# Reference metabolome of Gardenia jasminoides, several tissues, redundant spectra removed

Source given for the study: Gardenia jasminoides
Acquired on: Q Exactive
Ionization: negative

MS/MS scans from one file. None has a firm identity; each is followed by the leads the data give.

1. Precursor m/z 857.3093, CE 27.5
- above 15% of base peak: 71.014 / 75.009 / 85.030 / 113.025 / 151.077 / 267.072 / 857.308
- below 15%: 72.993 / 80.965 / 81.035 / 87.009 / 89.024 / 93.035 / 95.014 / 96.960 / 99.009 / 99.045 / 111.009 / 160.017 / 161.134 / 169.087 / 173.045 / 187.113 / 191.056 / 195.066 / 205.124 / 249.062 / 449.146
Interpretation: Ion formula probably C39H53O21-.

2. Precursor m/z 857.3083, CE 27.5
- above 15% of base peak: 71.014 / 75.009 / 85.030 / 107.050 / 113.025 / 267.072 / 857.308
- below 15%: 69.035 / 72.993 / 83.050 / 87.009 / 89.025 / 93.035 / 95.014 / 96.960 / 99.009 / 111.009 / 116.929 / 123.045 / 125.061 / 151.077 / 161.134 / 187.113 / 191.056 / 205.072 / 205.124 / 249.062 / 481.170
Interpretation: Fragments: 267.072 C9H15O9-, 113.025 C5H5O3-, 107.050 C7H7O-, 85.030 C4H5O2-, 75.009 C2H3O3-, 71.014 C3H3O2-. Ion formula probably C39H53O21-.

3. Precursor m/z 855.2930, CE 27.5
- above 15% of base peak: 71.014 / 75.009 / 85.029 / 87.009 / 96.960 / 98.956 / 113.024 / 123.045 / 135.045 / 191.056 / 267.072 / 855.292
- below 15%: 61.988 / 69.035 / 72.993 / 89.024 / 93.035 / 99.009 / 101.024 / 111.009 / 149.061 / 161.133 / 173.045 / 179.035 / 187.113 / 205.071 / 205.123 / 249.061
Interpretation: Fragments: 267.072 C9H15O9-, 113.024 C5H5O3-, 85.029 C4H5O2-. Likely formula C39H52O21 ([M-H]-, ion C39H51O21-).

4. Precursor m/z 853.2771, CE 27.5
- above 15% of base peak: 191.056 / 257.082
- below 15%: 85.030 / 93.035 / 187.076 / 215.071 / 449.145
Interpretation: Ion formula probably C39H49O21-.

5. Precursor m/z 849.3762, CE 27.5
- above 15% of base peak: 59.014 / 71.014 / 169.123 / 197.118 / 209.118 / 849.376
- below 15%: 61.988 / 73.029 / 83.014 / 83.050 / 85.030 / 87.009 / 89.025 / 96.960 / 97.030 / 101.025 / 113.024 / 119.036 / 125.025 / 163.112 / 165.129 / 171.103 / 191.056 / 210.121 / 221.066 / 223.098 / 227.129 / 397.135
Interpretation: Ion formula probably C39H61O20-.

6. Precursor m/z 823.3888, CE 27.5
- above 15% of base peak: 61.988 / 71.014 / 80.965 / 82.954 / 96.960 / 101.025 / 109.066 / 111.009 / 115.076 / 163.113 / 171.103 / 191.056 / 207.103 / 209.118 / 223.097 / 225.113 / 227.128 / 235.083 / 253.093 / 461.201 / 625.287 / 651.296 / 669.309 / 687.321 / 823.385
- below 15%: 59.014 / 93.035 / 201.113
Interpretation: Fragments with one fitting formula: 111.009 C5H3O3-, 109.066 C7H9O-, 71.014 C3H3O2-.

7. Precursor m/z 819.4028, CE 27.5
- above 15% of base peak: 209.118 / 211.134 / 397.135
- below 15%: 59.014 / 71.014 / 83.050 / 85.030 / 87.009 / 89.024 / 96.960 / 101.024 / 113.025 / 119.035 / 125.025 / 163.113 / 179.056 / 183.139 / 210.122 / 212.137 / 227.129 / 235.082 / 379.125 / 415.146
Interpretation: Fragments with one fitting formula: 89.024 C3H5O3-, 71.014 C3H3O2-, 59.014 C2H3O2-.

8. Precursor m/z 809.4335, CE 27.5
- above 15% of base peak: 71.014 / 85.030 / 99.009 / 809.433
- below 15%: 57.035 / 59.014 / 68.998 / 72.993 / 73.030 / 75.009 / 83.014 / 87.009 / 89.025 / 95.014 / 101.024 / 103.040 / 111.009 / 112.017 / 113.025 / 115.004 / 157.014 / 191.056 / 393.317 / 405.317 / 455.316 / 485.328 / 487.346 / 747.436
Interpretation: Main product ions: 99.009 C4H3O3-, 85.030 C4H5O2-. Tentatively CC1(C)CCC2(C(=O)O)CCC3(C)C(=CCC4C5(C)CCC(OC6OC(CO)C(O)C(O)C6OC6OC(C(=O)OO)C(O)C(O)C6O)C(C)(C)C5CCC43C)C2C1 or a related isomer (C42H66O15, [M-H]-). Class: Prenol lipids.
